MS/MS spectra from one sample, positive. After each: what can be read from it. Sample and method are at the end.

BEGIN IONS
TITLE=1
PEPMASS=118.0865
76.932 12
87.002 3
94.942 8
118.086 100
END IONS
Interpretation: Best ion formula, uncertain: C5H12NO2+. Elutes at 339 s.

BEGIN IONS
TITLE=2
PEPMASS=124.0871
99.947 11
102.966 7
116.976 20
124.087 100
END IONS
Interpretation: Best ion formula, uncertain: C6H10N3+. This scan alone may not settle the call. Elutes at 364 s.

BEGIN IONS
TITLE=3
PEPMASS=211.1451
86.097 29 C5H12N+
98.072 6
138.126 3
150.068 4
154.074 5
155.156 5
165.135 3
170.102 3
183.149 3 C10H19N2O+ loss of CO
184.162 6
190.973 3
207.114 4
211.146 100 C11H19N2O2+ (precursor)
END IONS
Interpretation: Likely formula C11H18N2O2 ([M+H]+, ion C11H19N2O2+). Estimated probability 0.82. Elutes at 373 s.
Chance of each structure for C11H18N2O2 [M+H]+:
Cyclo(proline-leucine), CC(C)CC1NC(=O)C2CCCN2C1=O: 0.11
CCCCC1NC(=O)C2CCCN2C1=O: 0.03
something else: 0.86

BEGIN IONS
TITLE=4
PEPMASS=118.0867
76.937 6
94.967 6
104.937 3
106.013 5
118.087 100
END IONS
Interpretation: Best ion formula, uncertain: C5H12NO2+. This scan alone may not settle the call. Elutes at 401 s.

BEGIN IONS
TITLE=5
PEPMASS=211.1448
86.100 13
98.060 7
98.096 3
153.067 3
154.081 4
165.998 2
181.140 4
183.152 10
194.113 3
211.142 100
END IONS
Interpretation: Likely formula C11H18N2O2 ([M+H]+, ion C11H19N2O2+). Elutes at 405 s.

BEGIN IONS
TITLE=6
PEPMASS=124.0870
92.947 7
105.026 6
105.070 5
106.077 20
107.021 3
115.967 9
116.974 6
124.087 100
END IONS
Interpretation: The ion is C6H10N3+. This scan alone may not settle the call. Elutes at 410 s.

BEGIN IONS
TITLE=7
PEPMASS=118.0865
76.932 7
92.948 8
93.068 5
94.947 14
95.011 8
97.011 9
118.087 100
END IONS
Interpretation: Best ion formula, uncertain: C5H12NO2+. Elutes at 428 s.

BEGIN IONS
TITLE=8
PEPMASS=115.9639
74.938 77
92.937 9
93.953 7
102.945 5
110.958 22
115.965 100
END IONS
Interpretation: Reads as inorganic or metal-containing ion. This scan alone may not settle the call. Estimated probability 0.78. Elutes at 431 s.

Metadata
Source given for the study: Escherichia coli
Mass spectrometer: maXis 4G
Medium: tryptic soy broth
Material: culture supernatant
Extract: solid-phase extraction, methanol eluate
Data set: AMG Bloom Attack
